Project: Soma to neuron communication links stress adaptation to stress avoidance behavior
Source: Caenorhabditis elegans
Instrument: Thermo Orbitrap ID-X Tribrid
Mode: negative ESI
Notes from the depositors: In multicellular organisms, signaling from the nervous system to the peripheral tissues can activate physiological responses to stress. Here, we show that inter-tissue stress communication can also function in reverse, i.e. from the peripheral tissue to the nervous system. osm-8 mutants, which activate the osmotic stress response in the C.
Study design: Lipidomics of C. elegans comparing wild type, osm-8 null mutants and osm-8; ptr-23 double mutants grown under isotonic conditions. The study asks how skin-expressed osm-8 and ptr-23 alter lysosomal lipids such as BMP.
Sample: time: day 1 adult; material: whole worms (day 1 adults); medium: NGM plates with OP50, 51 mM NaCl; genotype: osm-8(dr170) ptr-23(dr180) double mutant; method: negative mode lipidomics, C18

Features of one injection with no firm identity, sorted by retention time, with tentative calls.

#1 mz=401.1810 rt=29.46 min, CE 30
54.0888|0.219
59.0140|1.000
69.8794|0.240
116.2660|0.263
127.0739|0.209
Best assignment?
Tentative composition C19H29O9-. The spectrum may be mixed.

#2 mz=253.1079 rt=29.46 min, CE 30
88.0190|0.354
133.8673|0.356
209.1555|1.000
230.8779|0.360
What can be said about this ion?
Tentative composition C13H17O5-. This ion alone may not settle the call. The spectrum may be mixed.

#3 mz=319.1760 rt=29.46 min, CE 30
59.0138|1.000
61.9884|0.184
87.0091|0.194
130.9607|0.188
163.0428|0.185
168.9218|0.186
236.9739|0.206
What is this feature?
Tentative composition C15H27O7-. This scan alone may not settle the call. The spectrum may be mixed.

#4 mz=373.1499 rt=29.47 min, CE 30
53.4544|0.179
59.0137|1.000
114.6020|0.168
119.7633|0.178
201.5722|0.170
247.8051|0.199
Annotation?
Ion formula C17H25O9-; adduct and structure open. This scan alone may not settle the call. The spectrum may be mixed.

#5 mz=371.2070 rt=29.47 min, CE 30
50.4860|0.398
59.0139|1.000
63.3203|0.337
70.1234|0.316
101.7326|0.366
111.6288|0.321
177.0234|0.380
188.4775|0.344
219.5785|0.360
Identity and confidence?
Ion formula C19H31O7-; adduct and structure open. This scan alone may not settle the call. Much of the strong signal is not assigned to this ion. The spectrum may be mixed.

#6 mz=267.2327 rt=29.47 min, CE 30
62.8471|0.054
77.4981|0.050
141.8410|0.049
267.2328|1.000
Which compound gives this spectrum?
Ion formula C17H31O2-; adduct and structure open. This scan alone may not settle the call.

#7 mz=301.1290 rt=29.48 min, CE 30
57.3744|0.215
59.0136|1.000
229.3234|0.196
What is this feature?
Tentative composition C14H21O7-. This scan alone may not settle the call. The spectrum may be mixed.

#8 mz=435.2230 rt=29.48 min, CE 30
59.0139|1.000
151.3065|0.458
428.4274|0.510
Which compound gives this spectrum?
Tentative composition C20H35O10-. This scan alone may not settle the call.

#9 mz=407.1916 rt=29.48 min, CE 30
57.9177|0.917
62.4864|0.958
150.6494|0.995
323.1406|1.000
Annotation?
Tentative composition C18H31O10-. This scan alone may not settle the call. Much of the strong signal is not assigned to this ion.

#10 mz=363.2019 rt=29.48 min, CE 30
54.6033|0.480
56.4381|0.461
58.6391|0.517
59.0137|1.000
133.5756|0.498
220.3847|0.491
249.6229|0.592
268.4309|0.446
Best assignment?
Ion formula C17H31O8-; adduct and structure open. This scan alone may not settle the call. Much of the strong signal is not assigned to this ion. The spectrum may be mixed.

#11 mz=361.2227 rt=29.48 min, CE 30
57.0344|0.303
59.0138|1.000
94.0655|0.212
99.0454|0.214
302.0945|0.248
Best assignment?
Fragment formulas: 99.0454 C5H7O2-, 59.0138 C2H3O2-, 57.0344 C3H5O-. Tentative composition C18H33O7-. The spectrum may be mixed.

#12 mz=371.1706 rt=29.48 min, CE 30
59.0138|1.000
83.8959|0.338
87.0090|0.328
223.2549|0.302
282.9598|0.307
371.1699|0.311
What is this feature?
Tentative composition C18H27O8-. The spectrum may be mixed.

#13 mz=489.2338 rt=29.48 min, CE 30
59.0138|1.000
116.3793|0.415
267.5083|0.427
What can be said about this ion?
Tentative composition C23H37O11-. This scan alone may not settle the call. The spectrum may be mixed.

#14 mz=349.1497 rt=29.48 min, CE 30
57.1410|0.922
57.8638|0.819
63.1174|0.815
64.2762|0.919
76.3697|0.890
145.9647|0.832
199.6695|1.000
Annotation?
Tentative composition C15H25O9-. This scan alone may not settle the call. Much of the strong signal is not assigned to this ion.

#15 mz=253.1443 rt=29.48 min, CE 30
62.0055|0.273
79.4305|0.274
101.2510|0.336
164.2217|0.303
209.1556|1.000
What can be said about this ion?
Ion formula C14H21O4-; adduct and structure open. This scan alone may not settle the call. The spectrum may be mixed.

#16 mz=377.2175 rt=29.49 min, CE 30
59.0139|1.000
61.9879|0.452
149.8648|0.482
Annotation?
Tentative composition C18H33O8-. The spectrum may be mixed.

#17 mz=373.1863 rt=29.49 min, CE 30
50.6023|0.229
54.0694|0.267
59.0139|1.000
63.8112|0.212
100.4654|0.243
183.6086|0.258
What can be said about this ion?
Ion formula C18H29O8-; adduct and structure open. This scan alone may not settle the call. Much of the strong signal is not assigned to this ion.

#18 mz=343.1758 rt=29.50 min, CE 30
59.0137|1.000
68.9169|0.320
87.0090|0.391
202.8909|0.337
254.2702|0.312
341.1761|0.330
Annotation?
Tentative composition C17H27O7-. The spectrum may be mixed.

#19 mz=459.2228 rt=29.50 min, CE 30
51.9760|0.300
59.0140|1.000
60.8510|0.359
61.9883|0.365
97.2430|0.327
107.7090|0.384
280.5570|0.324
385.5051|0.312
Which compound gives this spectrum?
Tentative composition C22H35O10-. Much of the strong signal is not assigned to this ion. The spectrum may be mixed.

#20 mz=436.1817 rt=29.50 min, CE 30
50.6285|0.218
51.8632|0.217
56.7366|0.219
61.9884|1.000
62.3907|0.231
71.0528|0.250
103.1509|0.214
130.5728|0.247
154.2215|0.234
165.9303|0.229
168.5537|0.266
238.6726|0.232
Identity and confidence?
Tentative composition C18H30NO11-. This ion alone may not settle the call. Much of the strong signal is not assigned to this ion.

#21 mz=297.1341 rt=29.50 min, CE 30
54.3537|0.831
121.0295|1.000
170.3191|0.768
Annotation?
Tentative composition C15H21O6-. This scan alone may not settle the call. The spectrum may be mixed.

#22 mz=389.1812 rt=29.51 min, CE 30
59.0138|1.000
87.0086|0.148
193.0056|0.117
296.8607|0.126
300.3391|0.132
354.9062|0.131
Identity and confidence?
Tentative composition C18H29O9-.

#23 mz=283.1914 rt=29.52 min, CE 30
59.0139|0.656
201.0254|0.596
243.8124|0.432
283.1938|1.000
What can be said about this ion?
Tentative composition C16H27O4-. This scan alone may not settle the call. The spectrum may be mixed.

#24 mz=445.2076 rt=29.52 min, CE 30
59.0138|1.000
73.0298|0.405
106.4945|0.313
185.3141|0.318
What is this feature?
Tentative composition C21H33O10-. This scan alone may not settle the call. The spectrum may be mixed.

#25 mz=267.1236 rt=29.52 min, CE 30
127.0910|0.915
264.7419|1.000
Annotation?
Tentative composition C14H19O5-. This ion alone may not settle the call. The spectrum may be mixed.
